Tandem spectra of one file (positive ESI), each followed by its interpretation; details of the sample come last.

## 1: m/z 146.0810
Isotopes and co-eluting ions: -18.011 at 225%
57.0335	100	C3H5O+ (loss of C3H7NO2)
100.0211	96
58.0650	66	C3H8N+ (loss of C3H4O3)
146.0809	65	C6H12NO3+ precursor
49.0283	60	CH5O2+ (loss of C5H7NO)
Ion C6H12NO3+, likely [M+H]+ of C6H11NO3; structure open. It comes off at 19.9 min. CE 50.

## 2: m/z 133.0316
61.0106	100	C2H5S+ (loss of C3H4O2)
87.0263	93	C4H7S+ (loss of CH2O2)
133.0314	36	C5H9O2S+ precursor
87.0996	34
44.9793	30	CHS+ (loss of C4H8O2)
58.9949	17	C2H3S+ (loss of C3H6O2)
74.9898	15	C2H3OS+ (loss of C3H6O)
85.0109	14	C4H5S+ (loss of CH4O2)
53.0386	13	C4H5+ (loss of CH4O2S)
85.0285	11	C4H5O2+ (loss of CH4S)
57.0334	10	C3H5O+ (loss of C2H4OS)
Ion C5H9O2S+, likely [M+H]+ of C5H8O2S; structure open. The spectrum may be mixed. It comes off at 19.9 min. CE 50.
Chance of each structure for C5H8O2S [M+H]+: 3-methylsulfanyloxolan-2-one, CSC1CCOC1=O 19%; something else 81%

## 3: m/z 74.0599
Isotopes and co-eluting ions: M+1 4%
74.0599	100	C3H8NO+ precursor
56.0494	78	C3H6N+ (loss of H2O)
57.0335	50	C3H5O+ (loss of NH3)
46.0651	23	C2H8N+ (loss of CO)
57.0699	12
Ion C3H8NO+, likely [M+H]+ of C3H7NO; structure open. It comes off at 19.9 min. CE 50.
Chance of each structure for C3H7NO [M+H]+: Aminoacetone, CC(=O)CN 39%; Propanamide, CCC(N)=O 9%; 2-aminoprop-2-en-1-ol, C=C(N)CO 3%; something else 49%

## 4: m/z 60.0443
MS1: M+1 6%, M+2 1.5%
60.0443	100	C2H6NO+ precursor
43.0178	49	C2H3O+ (loss of NH3)
42.0338	3	C2H4N+ (loss of H2O)
Composition C2H6NO+; not identified further. May be an in-source fragment. It comes off at 19.9 min. CE 50.

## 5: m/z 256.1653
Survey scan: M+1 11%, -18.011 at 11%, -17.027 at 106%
84.0808	100	C5H10N+ (loss of C7H12N2O3)
112.0761	92	C6H10NO+ (loss of C6H12N2O2)
211.1440	77	C11H19N2O2+ (loss of CH3NO)
72.0808	58	C4H10N+ (loss of C8H12N2O3)
128.9829	49
Best ion formula, uncertain: C12H22N3O3+. It comes off at 19.9 min. CE 50.

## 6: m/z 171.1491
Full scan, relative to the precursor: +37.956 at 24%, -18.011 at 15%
46.0651	100	C2H8N+ (loss of C7H11NO)
72.0445	79	C3H6NO+ (loss of C6H13N)
40.5802	57
72.4828	51
41.4293	48
Ion C9H19N2O+, likely [M+H]+ of C9H18N2O; structure open. A better scan would help confirm this. It comes off at 19.9 min. CE 50.
Chance of each structure for C9H18N2O [M+H]+: 3-Cyclohexyl-1,1-dimethylurea, CN(C)C(=O)NC1CCCCC1 14%; something else 86%

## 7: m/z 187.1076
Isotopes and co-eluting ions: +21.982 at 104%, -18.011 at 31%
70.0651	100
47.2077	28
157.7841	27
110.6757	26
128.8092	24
Composition C8H15N2O3+; not identified further. A better scan would help confirm this. Much of the strong signal is not assigned to this ion. It comes off at 19.9 min. CE 50.

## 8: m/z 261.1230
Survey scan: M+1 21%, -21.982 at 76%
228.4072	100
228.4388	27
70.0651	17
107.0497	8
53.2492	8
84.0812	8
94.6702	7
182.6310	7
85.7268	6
Best ion formula, uncertain: C14H17N2O3+. Much of the strong signal is not assigned to this ion. It comes off at 19.9 min. CE 50.

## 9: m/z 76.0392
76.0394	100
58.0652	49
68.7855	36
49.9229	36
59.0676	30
Best ion formula, uncertain: C2H6NO2+. Much of the strong signal is not assigned to this ion. It comes off at 19.9 min. CE 50.

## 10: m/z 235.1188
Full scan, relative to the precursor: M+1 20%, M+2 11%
110.0712	100	C5H8N3+ histidine immonium
235.1187	77	C11H15N4O2+ precursor
70.0651	23	C4H8N+ pyrrolinium (proline/pyrrolidine immonium)
82.0527	19
162.1020	15	C9H12N3+ (loss of C2H3NO2)
133.0275	11	C8H5O2+ (loss of C3H10N4)
85.9044	11
114.1424	11
201.0722	10
107.8859	9
Likely Cyclo(his-pro), O=C1C(Cc2cnc[nH]2)N=C(O)C2CCCN12 (C11H14N4O2, [M+H]+). Class: Carboxylic acids and derivatives. It comes off at 19.9 min. CE 50.
Chance of each structure for C11H14N4O2 [M+H]+: Cyclo(his-pro), O=C1C(Cc2cnc[nH]2)N=C(O)C2CCCN12 83%; something else 17%

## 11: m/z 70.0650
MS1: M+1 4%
70.0651	100	C4H8N+ precursor
43.0541	1	C3H7+ (loss of HCN)
68.0494	1
Composition C4H8N+; not identified further. It comes off at 19.9 min. CE 50.

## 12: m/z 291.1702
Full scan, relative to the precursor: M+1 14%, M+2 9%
98.0964	100	C6H12N+ (loss of C10H11NO3)
98.0601	15	C5H8NO+ (loss of C11H15NO2)
129.0678	12
51.0332	11
57.0523	10
Ion C16H23N2O3+, likely [M+H]+ of C16H22N2O3; structure open. It comes off at 19.9 min. CE 50.
Chance of each structure for C16H22N2O3 [M+H]+: ethyl piperidinoacetylaminobenzoate, CCOC(=O)c1ccc(NC(=O)CN2CCCCC2)cc1 41%; something else 59%

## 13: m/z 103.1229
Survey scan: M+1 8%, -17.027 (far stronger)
86.0963	100	C5H12N+ (loss of NH3)
77.0385	15
51.5724	13
46.2993	9
Likely Cadaverine, NCCCCCN (C5H14N2, [M+H]+). Class: Organonitrogen compounds. It comes off at 19.9 min. CE 50.
Chance of each structure for C5H14N2 [M+H]+: Cadaverine, NCCCCCN 86%; something else 14%

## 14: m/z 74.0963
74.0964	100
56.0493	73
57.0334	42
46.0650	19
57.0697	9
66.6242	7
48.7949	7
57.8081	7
Ion C4H12N+, likely [M+H]+ of C4H11N; structure open. The spectrum may be mixed. It comes off at 19.9 min. CE 50.

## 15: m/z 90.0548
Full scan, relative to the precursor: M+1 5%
44.0494	100	C2H6N+ (loss of CH2O2)
90.0551	6	C3H8NO2+ precursor
[M+H]+ of C3H7NO2; best candidate, uncertain: Alanine, CC(N)C(=O)O. It comes off at 19.9 min. CE 50.
Chance of each structure for C3H7NO2 [M+H]+: Alanine, CC(N)C(=O)O 51%; Sarcosine, CNCC(=O)O 13%; something else 36%

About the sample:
Source: Escherichia coli
MS platform: Thermo Orbitrap Exploris 240
Sample metadata: treatment: untreated growth control; material: culture supernatant; time: 2 h; strain: clinical isolate; timepoint: 2h; sample source: E coli bacteria medium supernatant
Study: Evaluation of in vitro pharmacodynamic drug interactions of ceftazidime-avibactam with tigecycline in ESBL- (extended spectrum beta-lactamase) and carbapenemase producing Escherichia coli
